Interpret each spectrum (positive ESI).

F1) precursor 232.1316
**STRONG (> 50 %)** 159.0685, 232.1339 [precursor]
**MEDIUM (15–50 %)** 158.0617 [C10H8NO+], 160.0709, 162.0543 [C9H8NO2+], 172.0761 [C11H10NO+], 175.0617, 186.0903 [C12H12NO+]
**WEAK (≤ 15 %)** 120.0464, 147.0658
Assignment: [M+H]+ of C14H17NO2; best candidate, uncertain: 1-hydroxy-2-pentylquinolin-4-one, CCCCCc1cc(=O)c2ccccc2n1O. (p = 0.57). Retention 3.3 min.
Chance of each structure for C14H17NO2 [M+H]+: 1-hydroxy-2-pentylquinolin-4-one, CCCCCc1cc(=O)c2ccccc2n1O, p=0.57; other, p=0.43

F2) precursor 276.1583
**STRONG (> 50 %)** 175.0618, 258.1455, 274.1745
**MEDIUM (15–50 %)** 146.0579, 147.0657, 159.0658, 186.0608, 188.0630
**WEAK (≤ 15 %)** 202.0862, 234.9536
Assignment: Tentative composition C16H22NO3+. This scan alone may not settle the call. Some main peaks are unassigned, so the spectrum may be mixed. Retention 3.4 min.

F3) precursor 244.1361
**STRONG (> 50 %)** 159.0660, 172.0724
**MEDIUM (15–50 %)** 158.0590 [C10H8NO+], 160.0721, 162.0561 [C9H8NO2+], 174.0566 [C10H8NO2+], 183.0620, 184.0757 [C12H10NO+], 198.0898 [C13H12NO+], 212.1019
Assignment: Tentative composition C15H18NO2+. This scan alone may not settle the call. (p = 0.81). Retention 3.4 min.

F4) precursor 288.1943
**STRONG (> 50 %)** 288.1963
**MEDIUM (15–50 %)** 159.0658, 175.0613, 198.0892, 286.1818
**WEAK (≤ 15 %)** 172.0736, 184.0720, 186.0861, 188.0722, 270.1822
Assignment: The ion is C18H26NO2+. Retention 3.8 min.

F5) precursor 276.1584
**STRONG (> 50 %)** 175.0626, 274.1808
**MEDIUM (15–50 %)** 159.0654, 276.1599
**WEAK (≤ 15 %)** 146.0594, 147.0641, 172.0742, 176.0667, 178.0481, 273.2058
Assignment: The ion is C16H22NO3+. Retention 4.1 min.

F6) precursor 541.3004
**STRONG (> 50 %)** 270.1858
**MEDIUM (15–50 %)** 272.2014, 286.1835 [C18H24NO2+]
**WEAK (≤ 15 %)** 148.0646, 172.0714, 205.0461 [C9H10NaO4+], 271.1935, 273.1996, 282.1511 [C18H20NO2+], 365.1994 [C24H26N2Na+]
Assignment: Tentative composition C32H42N2NaO4+. Another ion of the same compound would help confirm this. (p = 0.71). Retention 4.2 min.

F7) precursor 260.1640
**STRONG (> 50 %)** 260.1642 [precursor]
**MEDIUM (15–50 %)** 175.0616, 186.0547
**WEAK (≤ 15 %)** 146.0590 [C9H8NO+], 147.0657, 176.0673, 187.0560, 188.0712 [C11H10NO2+], 189.0742, 258.1495
Assignment: C16H22NO2+; most likely C16H21NO2 as [M+H]+. No structure assigned. (p = 0.78). Retention 4.3 min.
Chance of each structure for C16H21NO2 [M+H]+: 2-heptyl-3-hydroxy-4(1H)-Quinolone, CCCCCCCc1nc2ccccc2c(O)c1O, p=0.38; other, p=0.62

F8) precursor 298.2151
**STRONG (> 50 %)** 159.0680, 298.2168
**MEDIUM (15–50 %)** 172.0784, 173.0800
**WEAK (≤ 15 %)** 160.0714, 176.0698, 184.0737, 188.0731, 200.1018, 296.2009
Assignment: Tentative composition C20H28NO+. This scan alone may not settle the call. Retention 4.4 min.

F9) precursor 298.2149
**STRONG (> 50 %)** 298.2174 [precursor]
**MEDIUM (15–50 %)** 159.0675, 172.0761 [C11H10NO+], 296.2018
**WEAK (≤ 15 %)** 160.0723, 173.0818, 184.0755 [C12H10NO+], 185.0822, 196.0820, 210.0914
Assignment: C20H28NO+; most likely C20H27NO as [M+H]+. No structure assigned. (p = 0.96). Retention 4.8 min.
Chance of each structure for C20H27NO [M+H]+: 2-undec-3-enyl-1H-quinolin-4-one, CCCCCCCC=CCCc1cc(=O)c2ccccc2[nH]1, p=0.30; 3-ethyl-2-non-1-enyl-1H-quinolin-4-one, CCCCCCCC=Cc1[nH]c2ccccc2c(=O)c1CC, p=0.07; 4-heptyl-2,3,4,10-tetrahydro-1H-acridin-9-one, CCCCCCCC1CCCc2c1[nH]c1ccccc1c2=O, p=0.04; other, p=0.59

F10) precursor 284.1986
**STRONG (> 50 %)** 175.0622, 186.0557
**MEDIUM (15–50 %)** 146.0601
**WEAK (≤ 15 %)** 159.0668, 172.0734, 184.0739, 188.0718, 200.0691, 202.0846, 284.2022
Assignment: Probably not a sample metabolite as such: calcium adduct ion, CaC13H30N3O+. (p = 0.91). Retention 4.8 min.

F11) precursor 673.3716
**STRONG (> 50 %)** 315.1049, 381.2604, 673.3784 [precursor]
**MEDIUM (15–50 %)** 211.1295 [C10H20NaO3+], 527.3224, 528.3253
**WEAK (≤ 15 %)** 316.1072, 333.1136, 503.2532 [C24H39O11+], 537.2253
Assignment: Tentative composition C32H58NaO13+. (p = 0.58). Retention 4.8 min.
Chance of each structure for C32H58O13 [M+Na]+: Rha-Rha-C10-C10, CCCCCCCC(CC(=O)O)OC(=O)CC(CCCCCCC)OC1OC(C)C(O)C(O)C1OC1OC(C)C(O)C(O)C1O, p=0.38; CCCCCCCC(CC(=O)O)OC(=O)CC(CCCCCCC)OC1OC(C)C(O)C(OC2OC(C)C(O)C(O)C2O)C1O, p=0.04; CCCCCCCC(CC(=O)O)OC(=O)CC(CCCCCCC)OC1(OC2OC(C)C(O)C(O)C2O)COC(C)C(O)C1O, p=0.04; other, p=0.54

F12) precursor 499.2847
**STRONG (> 50 %)** 353.2286 [C18H34NaO5+], 499.2814
**MEDIUM (15–50 %)** 183.0933, 329.1585, 357.1748
**WEAK (≤ 15 %)** 95.0786, 169.0496 [C8H9O4+], 211.1228, 268.1534, 329.9061
Assignment: [M+Na]+ of C24H44O9; a weak lead is CCCCCCCC(CC(=O)O)OC(=O)CC(CCCCC)OC1OC(C)C(O)C(O)C1O or something close to it. This scan alone may not settle the call. (p = 0.51). Retention 4.8 min.
Chance of each structure for C24H44O9 [M+Na]+: CCCCCCCC(CC(=O)O)OC(=O)CC(CCCCC)OC1OC(C)C(O)C(O)C1O, p=0.22; other, p=0.78

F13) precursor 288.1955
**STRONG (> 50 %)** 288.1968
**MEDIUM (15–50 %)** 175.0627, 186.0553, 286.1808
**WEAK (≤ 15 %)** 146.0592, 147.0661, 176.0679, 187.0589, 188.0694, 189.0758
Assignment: The ion is C18H26NO2+. Retention 4.8 min.

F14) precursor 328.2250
**STRONG (> 50 %)** 159.0678, 172.0748 [C11H10NO+], 326.2474, 328.2256 [precursor]
**MEDIUM (15–50 %)** 158.0595 [C10H8NO+], 173.0775, 175.0616, 184.0779, 188.0709 [C11H10NO2+], 202.0932
Assignment: Tentative composition C21H30NO2+. This scan alone may not settle the call. (p = 0.68). Retention 5.0 min.

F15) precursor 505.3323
**STRONG (> 50 %)** 153.1270 [C10H17O+]
**MEDIUM (15–50 %)** 135.1161 [C10H15+], 171.1365 [C10H19O2+]
**WEAK (≤ 15 %)** 93.0688 [C7H9+], 95.0818, 97.0577, 107.0846 [C8H11+], 109.1038, 154.1341, 172.1433
Assignment: [M+H]+ of C26H48O9; a weak lead is Rha-C10-C10, CCCCCCCC(CC(=O)O)OC(=O)CC(CCCCCCC)OC1OC(C)C(O)C(O)C1O or something close to it. Likely class: Fatty Acyls. (p = 0.69). Retention 5.0 min.
Chance of each structure for C26H48O9 [M+H]+: Rha-C10-C10, CCCCCCCC(CC(=O)O)OC(=O)CC(CCCCCCC)OC1OC(C)C(O)C(O)C1O, p=0.69; other, p=0.31

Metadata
Organism or sample type: Pseudomonas aeruginosa
Mass spectrometer: microTOF LC
Extract: ethyl acetate/methanol
Genotype: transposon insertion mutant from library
Strain: PA14
Study: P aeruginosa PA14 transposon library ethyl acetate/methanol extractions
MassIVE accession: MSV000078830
